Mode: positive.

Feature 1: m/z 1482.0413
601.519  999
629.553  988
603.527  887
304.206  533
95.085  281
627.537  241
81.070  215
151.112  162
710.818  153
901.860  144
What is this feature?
Ion formula probably C83H151O17P2+. Much of the strong signal is not assigned to this ion. Eluted at 9.9 min. Collision energy 30.

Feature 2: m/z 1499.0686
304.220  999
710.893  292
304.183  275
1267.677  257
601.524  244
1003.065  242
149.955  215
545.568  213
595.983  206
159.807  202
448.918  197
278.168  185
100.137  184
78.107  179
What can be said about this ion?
Ion formula probably C83H154NO17P2+. Eluted at 9.9 min. Collision energy 30.

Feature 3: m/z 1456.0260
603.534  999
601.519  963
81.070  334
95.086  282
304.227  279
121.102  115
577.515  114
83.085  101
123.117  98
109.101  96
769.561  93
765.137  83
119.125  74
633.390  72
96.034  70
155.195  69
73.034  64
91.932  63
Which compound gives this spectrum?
Ion formula C81H149O17P2+; adduct and structure open. Another ion of the same compound would help confirm this. Much of the strong signal is not assigned to this ion. Eluted at 9.9 min. Collision energy 30.

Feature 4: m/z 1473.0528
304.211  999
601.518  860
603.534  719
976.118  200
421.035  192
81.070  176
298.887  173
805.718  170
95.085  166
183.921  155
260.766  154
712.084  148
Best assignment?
Ion formula probably C81H152NO17P2+. Much of the strong signal is not assigned to this ion. Eluted at 9.9 min. Collision energy 30.

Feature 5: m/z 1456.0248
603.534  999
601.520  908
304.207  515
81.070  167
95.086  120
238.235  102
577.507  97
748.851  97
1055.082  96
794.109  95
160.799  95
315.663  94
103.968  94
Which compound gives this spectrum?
Ion formula C81H149O17P2+; adduct and structure open. Much of the strong signal is not assigned to this ion. Eluted at 10.0 min. Collision energy 30.

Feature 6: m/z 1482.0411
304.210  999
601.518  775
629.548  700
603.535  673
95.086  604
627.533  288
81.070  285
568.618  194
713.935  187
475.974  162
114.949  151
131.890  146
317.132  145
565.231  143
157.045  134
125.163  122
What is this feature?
Ion formula probably C83H151O17P2+. Another ion of the same compound would help confirm this. Much of the strong signal is not assigned to this ion. Eluted at 10.0 min. Collision energy 30.

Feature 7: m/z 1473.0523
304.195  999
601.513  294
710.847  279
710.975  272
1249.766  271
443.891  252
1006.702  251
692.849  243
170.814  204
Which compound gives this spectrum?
Ion formula probably C81H152NO17P2+. Much of the strong signal is not assigned to this ion. Eluted at 10.0 min. Collision energy 30.

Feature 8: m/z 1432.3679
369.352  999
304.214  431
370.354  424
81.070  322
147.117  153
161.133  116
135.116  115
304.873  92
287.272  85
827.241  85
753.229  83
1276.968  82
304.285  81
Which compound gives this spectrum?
Low-mass fragments fit 161.133 C12H17+, 147.117 C11H15+, 135.116 C10H15+, 81.070 C6H9+. Eluted at 11.5 min. Collision energy 30.

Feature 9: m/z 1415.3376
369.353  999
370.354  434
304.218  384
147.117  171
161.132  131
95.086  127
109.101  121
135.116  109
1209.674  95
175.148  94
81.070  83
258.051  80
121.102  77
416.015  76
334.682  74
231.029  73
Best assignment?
Low-mass fragments fit 161.132 C12H17+, 147.117 C11H15+, 135.116 C10H15+, 121.102 C9H13+, 109.101 C8H13+, 95.086 C7H11+, 81.070 C6H9+. Eluted at 11.6 min. Collision energy 30.

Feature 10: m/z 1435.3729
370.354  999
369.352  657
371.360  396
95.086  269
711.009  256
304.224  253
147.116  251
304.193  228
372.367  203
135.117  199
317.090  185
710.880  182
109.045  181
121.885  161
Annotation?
Low-mass fragments fit 135.117 C10H15+, 95.086 C7H11+. Eluted at 11.6 min. Collision energy 30.

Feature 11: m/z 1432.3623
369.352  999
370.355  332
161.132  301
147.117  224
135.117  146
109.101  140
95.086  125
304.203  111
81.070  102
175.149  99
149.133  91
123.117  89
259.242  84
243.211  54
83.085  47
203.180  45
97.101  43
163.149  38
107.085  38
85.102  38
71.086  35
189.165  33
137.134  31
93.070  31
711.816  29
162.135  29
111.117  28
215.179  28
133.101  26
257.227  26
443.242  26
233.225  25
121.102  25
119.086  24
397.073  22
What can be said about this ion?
Low-mass fragments fit 161.132 C12H17+, 149.133 C11H17+, 147.117 C11H15+, 135.117 C10H15+, 123.117 C9H15+, 109.101 C8H13+, 95.086 C7H11+, 81.070 C6H9+. Eluted at 11.6 min. Collision energy 30.

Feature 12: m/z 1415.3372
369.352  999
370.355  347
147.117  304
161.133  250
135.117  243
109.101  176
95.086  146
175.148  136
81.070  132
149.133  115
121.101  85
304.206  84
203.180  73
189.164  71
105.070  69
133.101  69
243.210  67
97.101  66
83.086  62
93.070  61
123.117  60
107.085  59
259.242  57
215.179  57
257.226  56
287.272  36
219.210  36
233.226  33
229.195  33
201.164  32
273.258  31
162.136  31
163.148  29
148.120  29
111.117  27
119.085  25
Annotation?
Low-mass fragments fit 161.133 C12H17+, 149.133 C11H17+, 147.117 C11H15+, 135.117 C10H15+, 121.101 C9H13+, 109.101 C8H13+, 95.086 C7H11+, 81.070 C6H9+. Eluted at 11.6 min. Collision energy 30.

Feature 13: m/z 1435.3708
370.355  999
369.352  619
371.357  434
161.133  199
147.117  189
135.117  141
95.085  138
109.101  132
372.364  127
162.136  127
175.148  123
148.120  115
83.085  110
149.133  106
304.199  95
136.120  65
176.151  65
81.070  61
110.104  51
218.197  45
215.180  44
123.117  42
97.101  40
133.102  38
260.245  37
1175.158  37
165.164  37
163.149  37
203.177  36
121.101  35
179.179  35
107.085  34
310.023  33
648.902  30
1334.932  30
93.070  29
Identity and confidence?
Low-mass fragments fit 161.133 C12H17+, 149.133 C11H17+, 147.117 C11H15+, 135.117 C10H15+, 109.101 C8H13+, 95.085 C7H11+, 83.085 C6H11+, 81.070 C6H9+. Eluted at 11.6 min. Collision energy 30.

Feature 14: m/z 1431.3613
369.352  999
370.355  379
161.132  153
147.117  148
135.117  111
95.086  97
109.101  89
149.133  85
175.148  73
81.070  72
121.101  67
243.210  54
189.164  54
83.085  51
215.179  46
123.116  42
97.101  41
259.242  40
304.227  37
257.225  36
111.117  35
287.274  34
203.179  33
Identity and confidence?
Low-mass fragments fit 161.132 C12H17+, 149.133 C11H17+, 147.117 C11H15+, 135.117 C10H15+, 121.101 C9H13+, 109.101 C8H13+, 95.086 C7H11+, 81.070 C6H9+. Eluted at 11.6 min. Collision energy 30.

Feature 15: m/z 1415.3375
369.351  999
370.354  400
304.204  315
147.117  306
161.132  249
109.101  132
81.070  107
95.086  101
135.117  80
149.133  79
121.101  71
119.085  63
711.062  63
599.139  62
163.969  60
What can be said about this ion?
Low-mass fragments fit 161.132 C12H17+, 149.133 C11H17+, 147.117 C11H15+, 135.117 C10H15+, 121.101 C9H13+, 109.101 C8H13+, 95.086 C7H11+, 81.070 C6H9+. Eluted at 11.7 min. Collision energy 30.

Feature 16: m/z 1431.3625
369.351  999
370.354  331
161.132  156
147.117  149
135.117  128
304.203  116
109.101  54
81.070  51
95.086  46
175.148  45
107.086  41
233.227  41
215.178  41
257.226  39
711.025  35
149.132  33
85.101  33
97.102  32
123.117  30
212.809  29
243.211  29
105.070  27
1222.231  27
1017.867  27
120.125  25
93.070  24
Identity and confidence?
Low-mass fragments fit 161.132 C12H17+, 147.117 C11H15+, 135.117 C10H15+, 109.101 C8H13+, 81.070 C6H9+. Eluted at 11.7 min. Collision energy 30.

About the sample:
Organism or sample type: Homo sapiens
MS platform: Thermo Q Exactive HF hybrid Orbitrap
Sample: genotype: HADHA knockout; treatment: fatty acid supplementation; material: iPSC-derived cardiomyocytes; time: 6 days; method: reversed phase C18, positive mode; mass range: highmz
Dataset: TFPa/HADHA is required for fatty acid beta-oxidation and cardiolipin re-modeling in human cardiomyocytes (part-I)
